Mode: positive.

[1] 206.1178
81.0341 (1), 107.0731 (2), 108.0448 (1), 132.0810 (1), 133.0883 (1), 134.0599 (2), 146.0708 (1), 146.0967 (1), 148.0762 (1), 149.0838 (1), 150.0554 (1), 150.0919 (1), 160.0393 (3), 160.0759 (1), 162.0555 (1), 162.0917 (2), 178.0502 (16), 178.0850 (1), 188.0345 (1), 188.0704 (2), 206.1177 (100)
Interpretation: Best ion formula, uncertain: C12H16NO2+. The call may need more than this one scan. RT = 39 s

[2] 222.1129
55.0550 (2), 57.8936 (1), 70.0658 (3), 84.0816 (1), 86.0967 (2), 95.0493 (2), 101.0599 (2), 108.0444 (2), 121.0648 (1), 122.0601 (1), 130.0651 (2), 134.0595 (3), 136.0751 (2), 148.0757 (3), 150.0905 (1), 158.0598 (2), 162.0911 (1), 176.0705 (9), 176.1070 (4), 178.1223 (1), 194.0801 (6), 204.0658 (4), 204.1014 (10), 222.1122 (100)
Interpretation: C12H16NO3+; most likely C12H15NO3 as [M+H]+. No structure assigned. Confidence 0.71. RT = 39 s.
Annotated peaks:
  55.0550: C4H7+ (C8H9NO3 lost)
  70.0658: C4H8N+ (C8H8O3 lost)
  84.0816: C5H10N+ (C7H6O3 lost)
  86.0967: C5H12N+ (C7H4O3 lost)
  95.0493: C6H7O+ (C6H9NO2 lost)
  101.0599: C5H9O2+ (C7H7NO lost)
  108.0444: C6H6NO+ (C6H10O2 lost)
  121.0648: C8H9O+ (C4H7NO2 lost)
  122.0601: C7H8NO+ (C5H8O2 lost)
  130.0651: C9H8N+ (C3H8O3 lost)
  134.0595: C8H8NO+ (C4H8O2 lost)
  136.0751: C8H10NO+ (C4H6O2 lost)
  148.0757: C9H10NO+ (C3H6O2 lost)
  158.0598: C10H8NO+ (C2H8O2 lost)
  162.0911: C10H12NO+ (C2H4O2 lost)
  176.0705: C10H10NO2+ (C2H6O lost)
  176.1070: C11H14NO+ (CH2O2 lost)
  178.1223: C11H16NO+ (CO2 lost)
  204.1014: C12H14NO2+ (H2O lost)
  222.1122: precursor

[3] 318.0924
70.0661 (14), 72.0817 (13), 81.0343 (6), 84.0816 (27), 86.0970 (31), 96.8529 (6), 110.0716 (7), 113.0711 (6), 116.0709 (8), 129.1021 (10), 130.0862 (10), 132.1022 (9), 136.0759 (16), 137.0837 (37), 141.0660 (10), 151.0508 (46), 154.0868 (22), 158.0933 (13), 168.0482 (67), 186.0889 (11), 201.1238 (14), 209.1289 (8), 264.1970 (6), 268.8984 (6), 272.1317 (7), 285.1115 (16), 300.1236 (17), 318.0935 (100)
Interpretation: By mass alone: 141.0660 C6H9N2O2+, 136.0759 C8H10NO+, 132.1022 C6H14NO2+, 116.0709 C5H10NO2+, 113.0711 C5H9N2O+, 110.0716 C5H8N3+, 86.0970 C5H12N+, 84.0816 C5H10N+, 81.0343 C5H5O+. Commonly read as 136.0759 (tyrosine immonium), 86.0970 (leucine or isoleucine immonium), 84.0816 (lysine or pipecolate immonium), though other structures fit. RT = 40 s

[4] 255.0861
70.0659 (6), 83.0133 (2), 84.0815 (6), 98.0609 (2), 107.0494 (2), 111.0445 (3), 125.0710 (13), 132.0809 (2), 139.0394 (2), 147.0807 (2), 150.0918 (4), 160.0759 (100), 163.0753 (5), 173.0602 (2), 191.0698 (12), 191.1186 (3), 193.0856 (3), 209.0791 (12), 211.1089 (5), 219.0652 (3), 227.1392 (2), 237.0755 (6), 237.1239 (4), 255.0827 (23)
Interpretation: Neutral losses: CH2O2 + H2O to 191.0698. By mass alone: 125.0710 C6H9N2O+, 84.0815 C5H10N+, 70.0659 C4H8N+. RT = 42 s

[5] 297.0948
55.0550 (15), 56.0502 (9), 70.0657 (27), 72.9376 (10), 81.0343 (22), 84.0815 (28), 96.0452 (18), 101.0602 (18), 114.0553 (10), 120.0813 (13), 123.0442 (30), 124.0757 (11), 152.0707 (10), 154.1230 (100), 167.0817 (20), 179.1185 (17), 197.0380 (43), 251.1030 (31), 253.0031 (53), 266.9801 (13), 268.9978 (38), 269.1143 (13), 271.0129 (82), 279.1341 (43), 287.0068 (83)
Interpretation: By mass alone: 167.0817 C8H11N2O2+, 152.0707 C8H10NO2+, 124.0757 C7H10NO+, 123.0442 C7H7O2+, 120.0813 C8H10N+, 114.0553 C5H8NO2+, 101.0602 C5H9O2+, 96.0452 C5H6NO+, 84.0815 C5H10N+, 81.0343 C5H5O+, 70.0657 C4H8N+, 56.0502 C3H6N+, 55.0550 C4H7+. Commonly read as 84.0815 (lysine or pipecolate immonium), 70.0657 (proline immonium), though other structures fit. RT = 43 s

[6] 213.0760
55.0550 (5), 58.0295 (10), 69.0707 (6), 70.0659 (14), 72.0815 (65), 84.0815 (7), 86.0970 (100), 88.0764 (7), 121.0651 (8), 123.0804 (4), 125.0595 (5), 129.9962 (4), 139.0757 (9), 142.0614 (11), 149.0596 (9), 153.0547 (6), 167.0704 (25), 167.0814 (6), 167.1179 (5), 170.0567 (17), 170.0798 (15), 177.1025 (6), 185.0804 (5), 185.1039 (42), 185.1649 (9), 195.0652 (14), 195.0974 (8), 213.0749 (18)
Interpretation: Neutral losses: H2O to 195.0652, CH2O2 to 167.0704. By mass alone: 153.0547 C8H9O3+, 142.0614 C5H8N3O2+, 121.0651 C8H9O+, 70.0659 C4H8N+, 69.0707 C5H9+, 58.0295 C2H4NO+. RT = 43 s

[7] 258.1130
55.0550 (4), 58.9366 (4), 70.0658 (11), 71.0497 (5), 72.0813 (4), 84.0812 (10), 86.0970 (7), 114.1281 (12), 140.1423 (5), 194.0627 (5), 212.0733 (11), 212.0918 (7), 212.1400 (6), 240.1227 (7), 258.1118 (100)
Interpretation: Best ion formula, uncertain: C15H16NO3+. This scan alone may not settle the call. RT = 43 s

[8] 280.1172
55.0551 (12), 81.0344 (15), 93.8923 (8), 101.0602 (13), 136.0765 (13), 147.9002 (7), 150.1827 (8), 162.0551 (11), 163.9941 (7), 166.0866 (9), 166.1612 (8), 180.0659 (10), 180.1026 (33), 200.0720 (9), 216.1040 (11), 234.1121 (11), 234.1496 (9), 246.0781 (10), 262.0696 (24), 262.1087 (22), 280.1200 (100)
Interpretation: Best ion formula, uncertain: C14H18NO5+. Confidence 0.74. RT = 48 s.
Chance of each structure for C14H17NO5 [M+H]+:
  O=C(O)C1C2C=CC3(CN(CC4CCCO4)C(=O)C13)O2 0.13
  something else 0.87
Annotated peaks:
  55.0551: C4H7+
  81.0344: C5H5O+ (C9H13NO4 lost)
  101.0602: C5H9O2+ (C9H9NO3 lost)
  136.0765: C8H10NO+ (C6H8O4 lost)
  162.0551: C9H8NO2+ (C5H10O3 lost)
  166.0866: C9H12NO2+ (C5H6O3 lost)
  180.0659: C9H10NO3+ (C5H8O2 lost)
  180.1026: C10H14NO2+ (C4H4O3 lost)
  200.0720: C12H10NO2+ (C2H8O3 lost)
  234.1121: C13H16NO3+ (CH2O2 lost)
  262.1087: C14H16NO4+ (H2O lost)
  280.1200: precursor

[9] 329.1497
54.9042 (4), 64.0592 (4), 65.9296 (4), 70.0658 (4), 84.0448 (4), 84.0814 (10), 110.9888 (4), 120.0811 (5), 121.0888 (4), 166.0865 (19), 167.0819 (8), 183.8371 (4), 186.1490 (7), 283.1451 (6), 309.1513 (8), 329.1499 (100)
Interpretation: Best ion formula, uncertain: C18H21N2O4+. Confidence 0.77. RT = 49 s.
Annotated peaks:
  70.0658: C4H8N+
  84.0448: C4H6NO+
  84.0814: C5H10N+
  120.0811: C8H10N+
  121.0888: C8H11N+•
  166.0865: C9H12NO2+ (C9H9NO2 lost)
  167.0819: C8H11N2O2+ (C10H10O2 lost)
  283.1451: C17H19N2O2+ (CH2O2 lost)
  329.1499: precursor

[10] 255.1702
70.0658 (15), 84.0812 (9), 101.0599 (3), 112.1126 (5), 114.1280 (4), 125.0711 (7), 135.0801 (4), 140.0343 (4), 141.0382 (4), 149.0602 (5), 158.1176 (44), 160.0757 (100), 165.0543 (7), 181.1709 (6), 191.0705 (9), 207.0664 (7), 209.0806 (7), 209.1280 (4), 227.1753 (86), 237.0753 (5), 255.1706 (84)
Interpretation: Best ion formula, uncertain: C13H23N2O3+. Confidence 0.76. RT = 55 s.
Annotated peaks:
  70.0658: C4H8N+ (C9H15NO3 lost)
  84.0812: C5H10N+ (C8H13NO3 lost)
  112.1126: C7H14N+ (C6H9NO3 lost)
  125.0711: C6H9N2O+ (C7H14O2 lost)
  135.0801: C9H11O+ (C4H12N2O2 lost)
  158.1176: C8H16NO2+ (C5H7NO lost)
  160.0757: C10H10NO+ (C3H13NO2 lost)
  181.1709: C11H21N2+ (C2H2O3 lost)
  209.1280: C11H17N2O2+ (C2H6O lost)
  227.1753: C12H23N2O2+ (CO lost)
  255.1706: precursor

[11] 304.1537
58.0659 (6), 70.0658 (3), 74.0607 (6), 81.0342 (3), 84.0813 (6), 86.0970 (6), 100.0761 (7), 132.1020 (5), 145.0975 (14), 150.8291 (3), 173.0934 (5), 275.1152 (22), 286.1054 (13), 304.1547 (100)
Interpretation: By mass alone: 145.0975 C6H13N2O2+, 132.1020 C6H14NO2+, 100.0761 C5H10NO+, 86.0970 C5H12N+, 84.0813 C5H10N+, 81.0342 C5H5O+, 74.0607 C3H8NO+, 70.0658 C4H8N+, 58.0659 C3H8N+. Commonly read as 86.0970 (leucine or isoleucine immonium), 84.0813 (lysine or pipecolate immonium), though other structures fit. RT = 55 s

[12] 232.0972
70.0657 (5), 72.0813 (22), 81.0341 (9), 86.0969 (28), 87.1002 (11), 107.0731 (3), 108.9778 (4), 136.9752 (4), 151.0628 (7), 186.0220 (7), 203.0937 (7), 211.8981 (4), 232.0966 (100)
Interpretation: Best ion formula, uncertain: C13H14NO3+. Another ion of the same compound would help confirm this. RT = 56 s

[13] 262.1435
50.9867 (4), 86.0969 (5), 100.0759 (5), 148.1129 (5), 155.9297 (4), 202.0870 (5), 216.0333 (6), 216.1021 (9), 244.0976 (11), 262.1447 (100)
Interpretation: Best ion formula, uncertain: C15H20NO3+. Another ion of the same compound would help confirm this. Confidence 0.52. RT = 58 s.
Annotated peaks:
  86.0969: C5H12N+ (C10H8O3 lost)
  100.0759: C5H10NO+ (C10H10O2 lost)
  148.1129: C10H14N+ (C5H6O3 lost)
  202.0870: C12H12NO2+ (C3H8O lost)
  216.1021: C13H14NO2+ (C2H6O lost)
  262.1447: precursor

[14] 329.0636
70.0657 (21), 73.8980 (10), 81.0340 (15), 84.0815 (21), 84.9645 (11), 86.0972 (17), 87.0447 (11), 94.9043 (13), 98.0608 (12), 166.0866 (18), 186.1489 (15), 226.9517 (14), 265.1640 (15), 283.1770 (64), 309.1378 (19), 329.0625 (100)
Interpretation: By mass alone: 98.0608 C5H8NO+, 87.0447 C4H7O2+, 86.0972 C5H12N+, 84.0815 C5H10N+, 81.0340 C5H5O+, 70.0657 C4H8N+. Commonly read as 86.0972 (leucine or isoleucine immonium), 84.0815 (lysine or pipecolate immonium), 70.0657 (proline immonium), though other structures fit. RT = 62 s

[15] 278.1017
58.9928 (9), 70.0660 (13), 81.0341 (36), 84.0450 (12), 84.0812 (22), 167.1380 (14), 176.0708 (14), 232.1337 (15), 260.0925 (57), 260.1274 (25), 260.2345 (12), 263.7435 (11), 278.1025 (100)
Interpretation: Best ion formula, uncertain: C14H16NO5+. Confidence 0.55. RT = 62 s.
Annotated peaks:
  70.0660: C4H8N+
  81.0341: C5H5O+ (C9H11NO4 lost)
  84.0450: C4H6NO+ (C10H10O4 lost)
  84.0812: C5H10N+ (C9H6O5 lost)
  176.0708: C10H10NO2+ (C4H6O3 lost)
  260.0925: C14H14NO4+ (H2O lost)
  278.1025: precursor

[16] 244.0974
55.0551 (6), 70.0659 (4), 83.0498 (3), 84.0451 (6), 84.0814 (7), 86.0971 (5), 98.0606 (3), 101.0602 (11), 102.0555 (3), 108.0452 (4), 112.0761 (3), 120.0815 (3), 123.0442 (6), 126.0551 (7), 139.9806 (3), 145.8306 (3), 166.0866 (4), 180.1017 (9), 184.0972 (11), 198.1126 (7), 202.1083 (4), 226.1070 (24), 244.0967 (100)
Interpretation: By mass alone: 126.0551 C6H8NO2+, 123.0442 C7H7O2+, 120.0815 C8H10N+, 112.0761 C6H10NO+, 108.0452 C6H6NO+, 98.0606 C5H8NO+, 86.0971 C5H12N+, 84.0451 C4H6NO+, 83.0498 C5H7O+, 70.0659 C4H8N+. Commonly read as 86.0971 (leucine or isoleucine immonium), 84.0451 (glutamate or glutamine fragment), 70.0659 (proline immonium), though other structures fit. RT = 65 s

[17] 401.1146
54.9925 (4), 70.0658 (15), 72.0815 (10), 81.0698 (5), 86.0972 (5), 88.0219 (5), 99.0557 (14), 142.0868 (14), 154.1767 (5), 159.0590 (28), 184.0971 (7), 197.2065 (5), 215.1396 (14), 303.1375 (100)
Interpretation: Tentatively S-acetylphosphopantotheine, CC(=O)SCCNC(=O)CCNC(=O)C(O)C(C)(C)COP(=O)(O)O (C13H25N2O8PS, [M+H]+). Likely class: Carboxylic acids and derivatives. Confidence 0.64. RT = 66 s.
Chance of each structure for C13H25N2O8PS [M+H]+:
  S-acetylphosphopantotheine, CC(=O)SCCNC(=O)CCNC(=O)C(O)C(C)(C)COP(=O)(O)O 0.64
  something else 0.36
Annotated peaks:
  70.0658: C4H8N+
  72.0815: C4H10N+
  81.0698: C6H9+
  86.0972: C5H12N+
  88.0219: C3H6NS+
  99.0557: C4H7N2O+
  142.0868: C7H12NO2+
  159.0590: C6H11N2OS+
  184.0971: C9H14NO3+
  215.1396: C10H19N2O3+ (C3H7O5PS lost)
  303.1375: C13H23N2O4S+ (H3PO4 lost)

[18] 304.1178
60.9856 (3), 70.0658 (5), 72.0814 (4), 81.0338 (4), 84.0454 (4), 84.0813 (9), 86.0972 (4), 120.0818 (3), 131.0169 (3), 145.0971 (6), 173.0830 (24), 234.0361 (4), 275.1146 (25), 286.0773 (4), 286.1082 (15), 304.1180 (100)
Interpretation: Neutral losses: H2O to 286.1082. By mass alone: 145.0971 C6H13N2O2+, 86.0972 C5H12N+, 84.0813 C5H10N+, 81.0338 C5H5O+, 72.0814 C4H10N+, 70.0658 C4H8N+. Commonly read as 84.0813 (lysine or pipecolate immonium), 70.0658 (proline immonium), though other structures fit. RT = 66 s

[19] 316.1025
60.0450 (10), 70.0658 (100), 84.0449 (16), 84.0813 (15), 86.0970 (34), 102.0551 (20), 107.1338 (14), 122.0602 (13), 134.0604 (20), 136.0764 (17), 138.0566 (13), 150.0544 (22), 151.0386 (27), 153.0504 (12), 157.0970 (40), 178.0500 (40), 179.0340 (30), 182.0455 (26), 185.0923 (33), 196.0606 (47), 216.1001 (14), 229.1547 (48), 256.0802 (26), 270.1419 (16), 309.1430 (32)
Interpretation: By mass alone: 136.0764 C8H10NO+, 122.0602 C7H8NO+, 102.0551 C4H8NO2+, 86.0970 C5H12N+, 84.0813 C5H10N+, 84.0449 C4H6NO+, 70.0658 C4H8N+, 60.0450 C2H6NO+. Commonly read as 136.0764 (tyrosine immonium), 86.0970 (leucine or isoleucine immonium), 84.0813 (lysine or pipecolate immonium), though other structures fit. RT = 67 s

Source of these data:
Species: Homo sapiens
Instrument: Q Exactive
Study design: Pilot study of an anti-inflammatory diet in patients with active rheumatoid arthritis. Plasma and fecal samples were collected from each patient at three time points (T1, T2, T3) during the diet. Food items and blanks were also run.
Extract: methanol-water (1:1)
Material: feces
Method: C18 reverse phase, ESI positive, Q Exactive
Time: visit T1
Clinical group: rheumatoid arthritis
Treatment: anti-inflammatory diet
Data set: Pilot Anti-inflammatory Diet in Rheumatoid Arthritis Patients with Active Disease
Tags: rheumatoid arthritis, diet
